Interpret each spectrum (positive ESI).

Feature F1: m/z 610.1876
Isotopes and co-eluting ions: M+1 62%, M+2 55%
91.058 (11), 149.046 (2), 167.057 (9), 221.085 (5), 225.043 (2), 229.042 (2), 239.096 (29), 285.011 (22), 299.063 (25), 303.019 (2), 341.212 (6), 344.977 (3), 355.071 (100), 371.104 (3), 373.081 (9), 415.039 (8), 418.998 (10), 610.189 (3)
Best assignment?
Likely siloxane background ion. Elutes at 12.5 min. CE 25.

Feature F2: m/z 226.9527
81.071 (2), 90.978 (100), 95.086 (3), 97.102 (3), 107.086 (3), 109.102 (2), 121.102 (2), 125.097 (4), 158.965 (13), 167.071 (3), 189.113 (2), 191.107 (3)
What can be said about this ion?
Probably not a sample metabolite as such: salt cluster ion, C3HO4F3Na3+. Elutes at 12.4 min. CE 25.

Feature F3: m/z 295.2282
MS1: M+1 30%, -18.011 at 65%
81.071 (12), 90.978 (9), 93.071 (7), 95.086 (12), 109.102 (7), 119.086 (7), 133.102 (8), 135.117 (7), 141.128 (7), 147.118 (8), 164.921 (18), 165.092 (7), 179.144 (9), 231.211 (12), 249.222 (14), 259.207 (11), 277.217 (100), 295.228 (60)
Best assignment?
Ion formula C18H31O3+; adduct and structure open. Elutes at 12.4 min. CE 25.

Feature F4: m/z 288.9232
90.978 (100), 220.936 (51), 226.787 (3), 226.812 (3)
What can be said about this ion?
Likely inorganic or metal-containing ion. Elutes at 12.5 min. CE 25.

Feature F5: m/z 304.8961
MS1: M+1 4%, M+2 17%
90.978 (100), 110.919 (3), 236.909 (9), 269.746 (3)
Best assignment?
Likely inorganic or metal-containing ion. A better scan would help confirm this. Elutes at 12.3 min. CE 25.

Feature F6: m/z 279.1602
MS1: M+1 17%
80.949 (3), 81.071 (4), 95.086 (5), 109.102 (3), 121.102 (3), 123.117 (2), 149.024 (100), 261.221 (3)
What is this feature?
C16H23O4+; most likely C16H22O4 as [M+H]+. No structure assigned. Likely class: Benzene and substituted derivatives. Elutes at 12.5 min. CE 25.
Candidates for C16H22O4 [M+H]+, with the chance of each: Dibutyl phthalate, CCCCOC(=O)c1ccccc1C(=O)OCCCC, p=30%; Diisobutyl phthalate, CC(C)COC(=O)c1ccccc1C(=O)OCC(C)C, p=7%; MEHP, CCCCC(CC)COC(=O)c1ccccc1C(=O)O, p=5%; something else, p=58%
Peak assignments: 149.024 = C8H5O3+ (C8H18O lost); 95.086 = C7H11+ (C9H12O4 lost); 81.071 = C6H9+ (C10H14O4 lost)

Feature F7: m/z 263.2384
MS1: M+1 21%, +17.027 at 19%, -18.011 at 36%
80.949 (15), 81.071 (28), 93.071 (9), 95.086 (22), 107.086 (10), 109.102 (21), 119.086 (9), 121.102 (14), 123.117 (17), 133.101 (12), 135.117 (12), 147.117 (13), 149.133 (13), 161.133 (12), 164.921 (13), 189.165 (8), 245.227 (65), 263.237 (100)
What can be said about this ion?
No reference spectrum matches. No confident formula. Small ions: 123.117 C9H15+, 121.102 C9H13+, 119.086 C9H11+, 109.102 C8H13+, 107.086 C8H11+, 95.086 C7H11+, 93.071 C7H9+, 81.071 C6H9+. Elutes at 12.3 min. CE 25.

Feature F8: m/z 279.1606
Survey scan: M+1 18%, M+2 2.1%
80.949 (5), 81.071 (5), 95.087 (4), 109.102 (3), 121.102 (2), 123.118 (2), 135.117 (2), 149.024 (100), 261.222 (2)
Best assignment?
C16H23O4+; most likely C16H22O4 as [M+H]+. No structure assigned. Likely class: Benzene and substituted derivatives. Elutes at 12.4 min. CE 25.
Candidates for C16H22O4 [M+H]+, with the chance of each: Dibutyl phthalate, CCCCOC(=O)c1ccccc1C(=O)OCCCC, p=30%; Diisobutyl phthalate, CC(C)COC(=O)c1ccccc1C(=O)OCC(C)C, p=8%; something else, p=62%
Peak assignments: 149.024 = C8H5O3+ (C8H18O lost); 81.071 = C6H9+ (C10H14O4 lost)

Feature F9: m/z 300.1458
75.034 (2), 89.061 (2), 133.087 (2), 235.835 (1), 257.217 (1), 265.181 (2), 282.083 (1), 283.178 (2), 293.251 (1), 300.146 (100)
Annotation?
Ion formula probably C14H22NO6+. The call may need more than this one scan. Elutes at 12.4 min. CE 25.

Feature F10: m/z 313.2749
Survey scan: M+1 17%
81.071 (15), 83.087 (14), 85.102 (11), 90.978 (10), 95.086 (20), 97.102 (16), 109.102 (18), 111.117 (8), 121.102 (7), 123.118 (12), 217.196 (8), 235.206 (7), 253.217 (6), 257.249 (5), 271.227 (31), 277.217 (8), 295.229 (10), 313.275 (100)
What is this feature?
Ion formula C19H37O3+; adduct and structure open. May be an in-source fragment. Elutes at 12.4 min. CE 25.
Peak assignments: 313.275 = precursor; 257.249 = C16H33O2+ (C3H4O lost); 217.196 = C16H25+ (C3H12O3 lost); 123.118 = C9H15+ (C10H22O3 lost); 121.102 = C9H13+ (C10H24O3 lost); 111.117 = C8H15+; 109.102 = C8H13+; 97.102 = C7H13+; 95.086 = C7H11+; 85.102 = C6H13+; 83.087 = C6H11+; 81.071 = C6H9+

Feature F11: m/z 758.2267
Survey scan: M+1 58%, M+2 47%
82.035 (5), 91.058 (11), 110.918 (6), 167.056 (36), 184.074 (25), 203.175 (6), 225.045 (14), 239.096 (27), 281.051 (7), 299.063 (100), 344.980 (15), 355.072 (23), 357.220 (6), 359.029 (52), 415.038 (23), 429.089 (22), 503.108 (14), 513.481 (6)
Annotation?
Likely siloxane background ion. Elutes at 12.3 min. CE 25.

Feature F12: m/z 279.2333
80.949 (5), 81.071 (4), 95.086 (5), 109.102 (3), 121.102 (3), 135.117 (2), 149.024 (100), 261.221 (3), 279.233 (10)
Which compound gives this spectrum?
Ion formula C18H31O2+; adduct and structure open. Some main peaks are unassigned, so the spectrum may be mixed. The spectrum may be mixed. Elutes at 12.4 min. CE 25.

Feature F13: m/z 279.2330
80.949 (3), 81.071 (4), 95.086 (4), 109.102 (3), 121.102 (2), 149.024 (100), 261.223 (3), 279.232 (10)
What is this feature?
Ion formula C18H31O2+; adduct and structure open. Some main peaks are unassigned, so the spectrum may be mixed. The spectrum may be mixed. Elutes at 12.5 min. CE 25.

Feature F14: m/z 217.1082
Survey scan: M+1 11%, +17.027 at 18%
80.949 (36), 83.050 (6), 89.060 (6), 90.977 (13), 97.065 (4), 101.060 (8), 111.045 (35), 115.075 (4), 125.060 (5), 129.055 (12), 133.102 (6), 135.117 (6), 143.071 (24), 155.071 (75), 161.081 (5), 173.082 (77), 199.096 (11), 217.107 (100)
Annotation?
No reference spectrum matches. No confident formula. Small ions: 129.055 C6H9O3+, 111.045 C6H7O2+, 101.060 C5H9O2+, 97.065 C6H9O+, 89.060 C4H9O2+, 83.050 C5H7O+. Elutes at 12.5 min. CE 25.

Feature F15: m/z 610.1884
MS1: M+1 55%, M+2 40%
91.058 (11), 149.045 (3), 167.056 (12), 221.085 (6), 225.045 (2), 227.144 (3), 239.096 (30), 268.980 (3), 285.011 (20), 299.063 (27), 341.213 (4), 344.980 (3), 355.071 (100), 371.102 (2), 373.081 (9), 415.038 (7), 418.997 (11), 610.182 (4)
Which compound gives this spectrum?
Likely siloxane background ion. Elutes at 12.3 min. CE 25.

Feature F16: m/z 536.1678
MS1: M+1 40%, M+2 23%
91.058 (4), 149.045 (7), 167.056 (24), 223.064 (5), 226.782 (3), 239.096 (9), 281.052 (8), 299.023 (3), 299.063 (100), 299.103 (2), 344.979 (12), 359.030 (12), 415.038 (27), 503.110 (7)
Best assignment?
Likely siloxane background ion. Elutes at 12.5 min. CE 25.

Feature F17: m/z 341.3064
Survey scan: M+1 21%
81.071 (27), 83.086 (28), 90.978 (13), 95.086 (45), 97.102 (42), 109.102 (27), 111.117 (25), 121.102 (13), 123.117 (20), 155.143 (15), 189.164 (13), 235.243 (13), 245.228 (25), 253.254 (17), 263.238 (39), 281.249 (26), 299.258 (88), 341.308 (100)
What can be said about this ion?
C21H41O3+; most likely C21H40O3 as [M+H]+. No structure assigned. Elutes at 12.4 min. CE 25.
Peak assignments: 341.308 = precursor; 245.228 = C18H29+ (C3H12O3 lost); 235.243 = C17H31+ (C4H10O3 lost); 155.143 = C10H19O+ (C11H22O2 lost); 123.117 = C9H15+; 121.102 = C9H13+; 111.117 = C8H15+; 109.102 = C8H13+; 97.102 = C7H13+; 95.086 = C7H11+; 83.086 = C6H11+; 81.071 = C6H9+

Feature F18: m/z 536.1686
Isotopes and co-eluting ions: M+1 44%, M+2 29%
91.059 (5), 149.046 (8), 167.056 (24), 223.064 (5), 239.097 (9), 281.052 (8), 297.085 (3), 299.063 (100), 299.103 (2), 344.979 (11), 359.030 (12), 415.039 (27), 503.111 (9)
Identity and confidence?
Likely siloxane background ion. Elutes at 12.3 min. CE 25.

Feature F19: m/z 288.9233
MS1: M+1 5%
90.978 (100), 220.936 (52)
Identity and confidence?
Likely inorganic or metal-containing ion. Elutes at 12.4 min. CE 25.

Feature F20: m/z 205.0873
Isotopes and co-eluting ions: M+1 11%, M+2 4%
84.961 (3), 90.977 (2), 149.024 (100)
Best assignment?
Ion formula probably C12H13O3+. Elutes at 12.3 min. CE 25.
Candidates for C12H14O4 [M+H-H2O]+, with the chance of each: Diethyl phthalate, CCOC(=O)c1ccccc1C(=O)OCC, p=27%; something else, p=73%
Peak assignments: 149.024 = C8H5O3+ (C4H8 lost)

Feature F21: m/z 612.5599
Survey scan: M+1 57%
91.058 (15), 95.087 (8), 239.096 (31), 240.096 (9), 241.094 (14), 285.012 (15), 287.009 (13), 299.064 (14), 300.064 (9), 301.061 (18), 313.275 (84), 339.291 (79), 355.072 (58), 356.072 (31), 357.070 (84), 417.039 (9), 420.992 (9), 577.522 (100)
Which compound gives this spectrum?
Ion formula C37H74NO5+; adduct and structure open. Elutes at 12.4 min. CE 25.

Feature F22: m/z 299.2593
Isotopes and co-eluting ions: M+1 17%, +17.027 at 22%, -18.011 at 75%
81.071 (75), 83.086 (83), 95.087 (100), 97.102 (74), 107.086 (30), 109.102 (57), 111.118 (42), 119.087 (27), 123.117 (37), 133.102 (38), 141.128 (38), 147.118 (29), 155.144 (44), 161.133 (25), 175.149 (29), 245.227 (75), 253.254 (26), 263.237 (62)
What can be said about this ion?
C18H35O3+; most likely C18H34O3 as [M+H]+. No structure assigned. Elutes at 12.4 min. CE 25.
Candidates for C18H34O3 [M+H]+, with the chance of each: FA 18:1+1O, CCCCCCCCC1OC1CCCCCCCC(=O)O, p=11%; 10-Oxooctadecanoic acid, CCCCCCCCC(=O)CCCCCCCCC(=O)O, p=5%; 12-Oxooctadecanoic acid, CCCCCCC(=O)CCCCCCCCCCC(=O)O, p=4%; something else, p=80%
Peak assignments: 253.254 = C17H33O+ (CH2O2 lost); 161.133 = C12H17+ (C6H18O3 lost); 155.144 = C10H19O+ (C8H16O2 lost); 147.118 = C11H15+ (C7H20O3 lost); 141.128 = C9H17O+ (C9H18O2 lost); 133.102 = C10H13+ (C8H22O3 lost); 123.117 = C9H15+ (C9H20O3 lost); 119.087 = C9H11+ (C9H24O3 lost); 111.118 = C8H15+ (C10H20O3 lost); 109.102 = C8H13+ (C10H22O3 lost); 107.086 = C8H11+ (C10H24O3 lost); 97.102 = C7H13+; 95.087 = C7H11+; 83.086 = C6H11+; 81.071 = C6H9+

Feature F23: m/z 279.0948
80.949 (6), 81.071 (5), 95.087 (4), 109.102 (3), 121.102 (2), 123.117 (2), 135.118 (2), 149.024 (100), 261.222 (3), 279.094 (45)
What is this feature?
Ion formula probably C18H16OP+. The call may need more than this one scan. Some main peaks are unassigned, so the spectrum may be mixed. The spectrum may be mixed. Elutes at 12.4 min. CE 25.

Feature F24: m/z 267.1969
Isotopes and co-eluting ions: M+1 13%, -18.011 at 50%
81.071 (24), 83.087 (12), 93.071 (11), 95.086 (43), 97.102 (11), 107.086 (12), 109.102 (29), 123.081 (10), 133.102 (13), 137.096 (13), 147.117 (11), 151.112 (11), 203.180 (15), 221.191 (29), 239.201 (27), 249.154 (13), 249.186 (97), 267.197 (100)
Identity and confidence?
Ion formula C16H27O3+; adduct and structure open. Elutes at 12.3 min. CE 25.
Peak assignments: 267.197 = precursor; 221.191 = C15H25O+ (CH2O2 lost); 203.180 = C15H23+ (CH2O2 + H2O lost); 151.112 = C10H15O+ (C6H12O2 lost); 147.117 = C11H15+ (C5H12O3 lost); 137.096 = C9H13O+ (C7H14O2 lost); 133.102 = C10H13+ (C6H14O3 lost); 123.081 = C8H11O+ (C8H16O2 lost); 109.102 = C8H13+ (C8H14O3 lost); 107.086 = C8H11+ (C8H16O3 lost); 97.102 = C7H13+ (C9H14O3 lost); 95.086 = C7H11+ (C9H16O3 lost); 93.071 = C7H9+ (C9H18O3 lost); 83.087 = C6H11+ (C10H16O3 lost); 81.071 = C6H9+ (C10H18O3 lost)

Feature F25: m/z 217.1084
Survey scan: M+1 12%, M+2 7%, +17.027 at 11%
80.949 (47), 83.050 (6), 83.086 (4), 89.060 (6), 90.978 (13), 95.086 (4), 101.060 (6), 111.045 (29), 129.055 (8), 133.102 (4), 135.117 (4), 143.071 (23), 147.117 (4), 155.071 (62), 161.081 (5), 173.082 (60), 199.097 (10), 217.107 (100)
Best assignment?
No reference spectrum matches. No confident formula. Small ions: 111.045 C6H7O2+, 101.060 C5H9O2+, 95.086 C7H11+, 89.060 C4H9O2+, 83.086 C6H11+, 83.050 C5H7O+. Elutes at 12.4 min. CE 25.

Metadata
Species: Mus musculus
Acquired on: Thermo Q Exactive Plus Orbitrap
This injection: method: positive mode, reversed phase C18; time: 16 weeks; treatment: normal diet; genotype: LBP overexpression knock-in (LBP KI/KI); material: liver; chromatography: Reversed phase; ACQUITY UPLC CSH C18 (100 x 2.1mm,1.7um)
Project: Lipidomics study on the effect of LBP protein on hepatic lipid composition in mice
